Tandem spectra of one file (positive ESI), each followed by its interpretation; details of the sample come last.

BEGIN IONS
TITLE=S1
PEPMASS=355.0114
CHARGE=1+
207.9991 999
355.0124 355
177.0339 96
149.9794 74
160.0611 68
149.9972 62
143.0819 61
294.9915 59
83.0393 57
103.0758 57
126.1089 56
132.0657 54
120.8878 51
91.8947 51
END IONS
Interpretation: Not annotated. Elutes at 6.0 min. CE 35.

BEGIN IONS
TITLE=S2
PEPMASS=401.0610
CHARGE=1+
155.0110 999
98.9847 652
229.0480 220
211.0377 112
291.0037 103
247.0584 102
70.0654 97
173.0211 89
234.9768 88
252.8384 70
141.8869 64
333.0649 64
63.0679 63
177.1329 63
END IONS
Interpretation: Tentatively bis(glycerophospho)glycerol, O=P(O)(OCC(O)CO)OCC(O)COP(=O)(O)OCC(O)CO (C9H22O13P2, [M+H]+). Elutes at 6.0 min. CE 35.
Fragment ions: 98.9847 H4O4P+; 155.0110 C3H8O5P+; 173.0211 C3H10O6P+; 211.0377 C6H12O6P+ (loss of C3H11O7P); 229.0480 C6H14O7P+ (loss of C3H9O6P); 234.9768 C3H9O8P2+ (loss of C6H14O5); 247.0584 C6H16O8P+ (loss of C3H7O5P); 291.0037 C6H13O9P2+ (loss of C3H10O4)
Possible structures for C9H22O13P2 [M+H]+ (probability): bis(glycerophospho)glycerol, O=P(O)(OCC(O)CO)OCC(O)COP(=O)(O)OCC(O)CO: 60%; O=P(O)(OCC(O)CO)OP(=O)(OCC(O)CO)OCC(O)CO: 8%; none of these: 32%

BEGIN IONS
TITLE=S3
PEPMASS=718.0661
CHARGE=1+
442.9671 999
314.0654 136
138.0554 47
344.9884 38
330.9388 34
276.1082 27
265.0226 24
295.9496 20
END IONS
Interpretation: Likely formula C20H31N3O19P2 ([M+K]+, ion C20H31KN3O19P2+). Elutes at 6.0 min. CE 35.
Fragment ions: 138.0554 C7H8NO2+
Possible structures for C20H31N3O19P2 [M+K]+ (probability): UDP-N-acetylmuramic acid, CC(=O)NC1C(OP(=O)(O)OP(=O)(O)OCC2OC(n3ccc(=O)[nH]c3=O)C(O)C2O)OC(CO)C(O)C1OC(C)C(=O)O: 22%; none of these: 78%

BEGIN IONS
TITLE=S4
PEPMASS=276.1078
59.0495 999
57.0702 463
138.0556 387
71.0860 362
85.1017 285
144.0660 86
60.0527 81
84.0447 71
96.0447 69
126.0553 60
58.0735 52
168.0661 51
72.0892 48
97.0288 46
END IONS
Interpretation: Tentative composition C11H18NO7+. The spectrum may be mixed. Elutes at 6.0 min. CE 35.
Fragment ions: 57.0702 C4H9+; 59.0495 C3H7O+; 71.0860 C5H11+; 84.0447 C4H6NO+ (loss of C7H12O6); 85.1017 C6H13+ (loss of C5H5NO7); 96.0447 C5H6NO+ (loss of C6H12O6); 97.0288 C5H5O2+ (loss of C6H13NO5); 126.0553 C6H8NO2+ (loss of C5H10O5); 138.0556 C7H8NO2+ (loss of C4H10O5); 144.0660 C6H10NO3+ (loss of C5H8O4); 168.0661 C8H10NO3+ (loss of C3H8O4)
Possible structures (probability): CC(O)=NC1C2OCC(O2)C(O)C1OC(C)C(=O)O as [M+H]+: 24%; N-Acetylmuramic Acid, CC(=O)NC1C(O)OC(CO)C(O)C1OC(C)C(=O)O as [M+H-H2O]+: 21%; C=CC(=O)N(C(C)=O)C1C(O)OC(CO)C(O)C1O as [M+H]+: 4%; none of these: 51%

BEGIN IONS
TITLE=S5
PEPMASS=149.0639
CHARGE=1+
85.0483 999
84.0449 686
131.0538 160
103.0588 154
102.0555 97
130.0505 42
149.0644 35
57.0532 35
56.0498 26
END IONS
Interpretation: Ion formula C5H10NO4+; adduct and structure open. The selected precursor is its M+1 isotope peak. Elutes at 6.0 min. CE 35.

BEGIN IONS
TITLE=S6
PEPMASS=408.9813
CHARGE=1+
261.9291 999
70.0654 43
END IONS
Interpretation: Likely inorganic or metal-containing ion. Elutes at 6.0 min. CE 35.

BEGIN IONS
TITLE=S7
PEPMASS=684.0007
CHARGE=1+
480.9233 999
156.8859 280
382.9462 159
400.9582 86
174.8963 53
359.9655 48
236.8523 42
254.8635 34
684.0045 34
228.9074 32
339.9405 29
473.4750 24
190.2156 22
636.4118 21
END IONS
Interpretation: Likely inorganic or metal-containing ion. Elutes at 6.0 min. CE 35.

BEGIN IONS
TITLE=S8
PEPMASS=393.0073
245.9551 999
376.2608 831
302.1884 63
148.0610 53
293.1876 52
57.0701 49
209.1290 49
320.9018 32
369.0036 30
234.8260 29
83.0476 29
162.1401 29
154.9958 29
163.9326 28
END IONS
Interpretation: Likely formula C15H15ClN2O4S ([M+K]+, ion C15H15ClKN2O4S+). This ion alone may not settle the call. Elutes at 6.0 min. CE 35.
Fragment ions: 57.0701 C4H9+; 148.0610 C5H10NO4+; 245.9551 C10H6ClKNS+ (loss of C5H9NO4)

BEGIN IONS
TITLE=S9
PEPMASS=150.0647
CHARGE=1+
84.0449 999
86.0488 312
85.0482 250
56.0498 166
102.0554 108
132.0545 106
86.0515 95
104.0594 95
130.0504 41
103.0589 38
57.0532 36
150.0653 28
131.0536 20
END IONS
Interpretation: Mass differences fit H2O to 132.0545, CH2O2 + H2O to 86.0488. Elutes at 6.0 min. CE 35.

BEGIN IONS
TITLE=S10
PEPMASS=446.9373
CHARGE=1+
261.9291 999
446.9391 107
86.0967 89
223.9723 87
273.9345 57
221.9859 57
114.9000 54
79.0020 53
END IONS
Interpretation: Likely inorganic or metal-containing ion. Elutes at 6.1 min. CE 35.

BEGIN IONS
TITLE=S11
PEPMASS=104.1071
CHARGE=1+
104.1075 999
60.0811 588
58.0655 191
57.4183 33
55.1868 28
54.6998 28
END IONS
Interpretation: C5H14NO, seen as [M]+; assigned to Choline, C[N+](C)(C)CCO. Elutes at 6.1 min. CE 35.
Fragment ions: 58.0655 C3H8N+ dimethyliminium; 60.0811 C3H10N+ protonated trimethylamine; 104.1075 precursor
Possible structures for C5H14NO [M]+ (probability): Choline, C[N+](C)(C)CCO: 93%; none of these: 7%

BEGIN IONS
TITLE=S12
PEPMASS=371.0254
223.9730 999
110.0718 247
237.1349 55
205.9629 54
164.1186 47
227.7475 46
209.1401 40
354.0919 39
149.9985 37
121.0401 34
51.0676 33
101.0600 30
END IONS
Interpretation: Likely inorganic or metal-containing ion. A better scan would help confirm this. Elutes at 6.1 min. CE 35.

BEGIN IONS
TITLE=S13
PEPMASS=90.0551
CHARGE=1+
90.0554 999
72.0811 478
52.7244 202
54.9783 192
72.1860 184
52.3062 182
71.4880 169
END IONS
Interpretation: Tentative composition C3H8NO2+. A better scan would help confirm this. Some main peaks are unassigned, so the spectrum may be mixed. Elutes at 6.1 min. CE 35.

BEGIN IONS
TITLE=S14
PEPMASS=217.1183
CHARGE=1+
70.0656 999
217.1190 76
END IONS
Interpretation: Likely formula C9H16N2O4 ([M+H]+, ion C9H17N2O4+). A better scan would help confirm this. Elutes at 6.1 min. CE 35.
Fragment ions: 70.0656 C4H8N+ (loss of C5H9NO4); 217.1190 precursor
Possible structures for C9H16N2O4 [M+H]+ (probability): prolylthreonine, CC(O)C(NC(=O)C1CCCN1)C(=O)O: 42%; H-thr-pro-oh, CC(O)C(N)C(=O)N1CCCC1C(=O)O: 4%; none of these: 54%

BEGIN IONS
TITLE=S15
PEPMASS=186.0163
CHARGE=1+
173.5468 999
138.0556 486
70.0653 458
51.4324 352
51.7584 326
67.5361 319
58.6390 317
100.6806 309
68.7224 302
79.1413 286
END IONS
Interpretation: Ion formula C5H9KNO4+; adduct and structure open. This ion alone may not settle the call. Some main peaks are unassigned, so the spectrum may be mixed. Elutes at 6.1 min. CE 35.

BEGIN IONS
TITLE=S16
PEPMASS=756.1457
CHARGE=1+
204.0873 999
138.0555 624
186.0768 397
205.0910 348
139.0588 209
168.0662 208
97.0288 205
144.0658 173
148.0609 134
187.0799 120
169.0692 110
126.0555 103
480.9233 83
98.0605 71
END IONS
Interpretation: No confident match or formula. Elutes at 6.1 min. CE 35.

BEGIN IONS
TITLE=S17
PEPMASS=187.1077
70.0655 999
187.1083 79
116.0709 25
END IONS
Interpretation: Tentatively Alanyl-proline, CC(N)C(=O)N1CCCC1C(=O)O or a related isomer (C8H14N2O3, [M+H]+). Elutes at 6.1 min. CE 35.
Fragment ions: 70.0655 C4H8N+ (loss of C4H7NO3); 187.1083 precursor
Possible structures for C8H14N2O3 [M+H]+ (probability): Alanyl-proline, CC(N)C(=O)N1CCCC1C(=O)O: 61%; none of these: 39%

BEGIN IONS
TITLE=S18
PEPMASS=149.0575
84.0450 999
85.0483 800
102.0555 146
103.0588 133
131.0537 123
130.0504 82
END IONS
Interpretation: Unknown. The spectrum may be mixed. Elutes at 6.1 min. CE 35.

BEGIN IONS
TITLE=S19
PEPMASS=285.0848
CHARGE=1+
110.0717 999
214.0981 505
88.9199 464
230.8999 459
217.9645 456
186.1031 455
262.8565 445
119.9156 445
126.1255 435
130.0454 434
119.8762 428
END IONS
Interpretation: Ion formula C10H18KN2O5+; adduct and structure open. This ion alone may not settle the call. Some main peaks are unassigned, so the spectrum may be mixed. Elutes at 6.1 min. CE 35.

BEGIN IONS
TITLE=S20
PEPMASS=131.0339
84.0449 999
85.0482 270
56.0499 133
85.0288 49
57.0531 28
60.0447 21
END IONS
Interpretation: Likely formula C5H6O4 ([M+H]+, ion C5H7O4+). Some main peaks are unassigned, so the spectrum may be mixed. The spectrum may be mixed. Elutes at 6.1 min. CE 35.

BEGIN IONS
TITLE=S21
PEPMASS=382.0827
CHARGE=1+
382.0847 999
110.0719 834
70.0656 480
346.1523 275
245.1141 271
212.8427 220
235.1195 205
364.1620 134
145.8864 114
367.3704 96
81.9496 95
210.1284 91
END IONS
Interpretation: Unknown. Elutes at 6.1 min. CE 35.

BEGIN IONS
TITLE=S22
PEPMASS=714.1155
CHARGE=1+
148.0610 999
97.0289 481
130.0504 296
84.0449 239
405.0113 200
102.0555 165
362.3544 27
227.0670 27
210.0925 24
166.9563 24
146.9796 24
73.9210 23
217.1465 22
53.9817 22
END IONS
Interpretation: Unknown. Elutes at 6.1 min. CE 35.

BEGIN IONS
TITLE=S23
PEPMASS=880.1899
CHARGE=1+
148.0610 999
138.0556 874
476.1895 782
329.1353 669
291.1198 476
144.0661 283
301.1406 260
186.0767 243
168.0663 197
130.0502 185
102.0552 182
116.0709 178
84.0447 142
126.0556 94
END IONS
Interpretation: Tentatively UDP-N-acetylmuramoyl-alanyl-glutamate, CC(=O)NC1C(OP(=O)(O)OP(=O)(O)OCC2OC(n3ccc(=O)[nH]c3=O)C(O)C2O)OC(CO)C(O)C1OC(C)C(=O)NC(C)C(=O)NC(CCC(=O)O)C(=O)O or a related isomer (C28H43N5O23P2, [M+H]+). Elutes at 6.1 min. CE 35.
Fragment ions: 84.0447 C4H6NO+; 102.0552 C4H8NO2+; 116.0709 C5H10NO2+; 126.0556 C6H8NO2+; 130.0502 C5H8NO3+; 138.0556 C7H8NO2+; 144.0661 C6H10NO3+; 148.0610 C5H10NO4+; 168.0663 C8H10NO3+; 301.1406 C13H21N2O6+
Possible structures for C28H43N5O23P2 [M+H]+ (probability): UDP-N-acetylmuramoyl-alanyl-glutamate, CC(=O)NC1C(OP(=O)(O)OP(=O)(O)OCC2OC(n3ccc(=O)[nH]c3=O)C(O)C2O)OC(CO)C(O)C1OC(C)C(=O)NC(C)C(=O)NC(CCC(=O)O)C(=O)O: 53%; none of these: 47%

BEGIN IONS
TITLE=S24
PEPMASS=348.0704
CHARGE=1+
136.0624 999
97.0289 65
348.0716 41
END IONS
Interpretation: Tentatively adenosine 5'-monophosphate, Nc1ncnc2c1ncn2C1OC(COP(=O)(O)O)C(O)C1O or a related isomer (C10H14N5O7P, [M+H]+). A better scan would help confirm this. Elutes at 6.2 min. CE 35.
Fragment ions: 97.0289 C5H5O2+; 136.0624 C5H6N5+; 348.0716 precursor
Possible structures (probability): adenosine 5'-monophosphate, Nc1ncnc2c1ncn2C1OC(COP(=O)(O)O)C(O)C1O as [M+H]+: 39%; 2'-Adenylic acid, Nc1ncnc2c1ncn2C1OC(CO)C(O)C1OP(=O)(O)O as [M+H]+: 10%; 3'-AMP, Nc1ncnc2c1ncn2C1OC(CO)C(OP(=O)(O)O)C1O as [M+H]+: 4%; Alpha-adenosine monophosphate, Nc1ncnc2ncn(C3OC(COP(=O)(O)O)C(O)C3O)c12 as [M+H]+: 3%; Nc1ncnc2c1ncn2C1OC(CO)C(O[P+](O)(O)O)C1O as [M]+: 3%; none of these: 41%

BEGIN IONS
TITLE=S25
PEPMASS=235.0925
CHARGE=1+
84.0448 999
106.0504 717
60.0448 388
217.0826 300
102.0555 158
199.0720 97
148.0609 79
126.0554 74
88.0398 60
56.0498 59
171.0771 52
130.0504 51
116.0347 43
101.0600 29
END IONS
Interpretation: Tentatively H-glu-ser-oh, NC(CCC(=O)O)C(=O)NC(CO)C(=O)O or a related isomer (C8H14N2O6, [M+H]+). Elutes at 6.2 min. CE 35.
Fragment ions: 56.0498 C3H6N+ (loss of C5H9NO6); 60.0448 C2H6NO+ (loss of C6H9NO5); 84.0448 C4H6NO+ (loss of C4H9NO5); 88.0398 C3H6NO2+ (loss of C5H9NO4); 102.0555 C4H8NO2+ (loss of C4H7NO4); 106.0504 C3H8NO3+ (loss of C5H7NO3); 116.0347 C4H6NO3+ (loss of C4H9NO3); 126.0554 C6H8NO2+ (loss of C2H7NO4); 130.0504 C5H8NO3+ (loss of C3H7NO3); 148.0609 C5H10NO4+ (loss of C3H5NO2); 171.0771 C7H11N2O3+ (loss of CH2O2 + H2O); 199.0720 C8H11N2O4+ (loss of 2 H2O); 217.0826 C8H13N2O5+ (loss of H2O)
Possible structures for C8H14N2O6 [M+H]+ (probability): H-glu-ser-oh, NC(CCC(=O)O)C(=O)NC(CO)C(=O)O: 70%; NC(CCC(=O)NC(CO)C(=O)O)C(=O)O: 3%; none of these: 27%

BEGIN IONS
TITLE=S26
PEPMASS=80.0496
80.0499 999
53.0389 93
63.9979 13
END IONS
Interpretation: Ion formula C5H6N+; adduct and structure open. Elutes at 6.2 min. CE 35.
Fragment ions: 53.0389 C4H5+ (loss of HCN); 80.0499 precursor

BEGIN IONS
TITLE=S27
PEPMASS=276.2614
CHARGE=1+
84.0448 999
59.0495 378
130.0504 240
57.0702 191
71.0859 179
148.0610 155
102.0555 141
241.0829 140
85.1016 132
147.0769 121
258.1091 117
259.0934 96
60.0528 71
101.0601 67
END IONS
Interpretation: Ion formula C16H35O3+; adduct and structure open. The selected precursor is its M+1 isotope peak. The spectrum may be mixed. Elutes at 6.2 min. CE 35.

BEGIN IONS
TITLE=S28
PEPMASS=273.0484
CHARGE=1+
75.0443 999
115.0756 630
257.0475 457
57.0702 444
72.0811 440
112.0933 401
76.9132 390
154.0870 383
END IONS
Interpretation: Tentatively H-glu-ser-oh, NC(CCC(=O)O)C(=O)NC(CO)C(=O)O or a related isomer (C8H14N2O6, [M+K]+). This ion alone may not settle the call. Elutes at 6.2 min. CE 35.
Fragment ions: 57.0702 C4H9+; 72.0811 C4H10N+; 75.0443 C3H7O2+ (loss of C5H7KN2O4); 115.0756 C6H11O2+ (loss of C2H3KN2O4)

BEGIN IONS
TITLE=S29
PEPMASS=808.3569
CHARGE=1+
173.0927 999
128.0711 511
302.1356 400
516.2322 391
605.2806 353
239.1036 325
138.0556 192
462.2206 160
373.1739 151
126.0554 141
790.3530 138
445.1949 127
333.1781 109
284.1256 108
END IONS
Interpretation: Tentatively CC(=O)NC1C(O)OC(CO)C(O)C1OC(C)C(=O)NC(C)C(=O)NC(CCC(=O)NC(CCCC(N)C(=O)O)C(=O)NC(C)C(=O)NC(C)C(=O)O)C(=O)O or a related isomer (C32H53N7O17, [M+H]+). Elutes at 6.2 min. CE 35.
Fragment ions: 126.0554 C6H8NO2+; 128.0711 C6H10NO2+; 138.0556 C7H8NO2+; 173.0927 C7H13N2O3+; 239.1036 C11H15N2O4+; 284.1256 C12H18N3O5+; 302.1356 C12H20N3O6+; 333.1781 C13H25N4O6+; 373.1739 C15H25N4O7+; 605.2806 C24H41N6O12+
Possible structures for C32H53N7O17 [M+H]+ (probability): CC(=O)NC1C(O)OC(CO)C(O)C1OC(C)C(=O)NC(C)C(=O)NC(CCC(=O)NC(CCCC(N)C(=O)O)C(=O)NC(C)C(=O)NC(C)C(=O)O)C(=O)O: 63%; none of these: 37%

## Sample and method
Source: Vibrio cholerae
Acquired on: Thermo Fusion Orbitrap
This injection: method: hilic pos; material: bacterial cells; strain: N16961 background; factor: mutanat; sample source: Bacterial origin
Project: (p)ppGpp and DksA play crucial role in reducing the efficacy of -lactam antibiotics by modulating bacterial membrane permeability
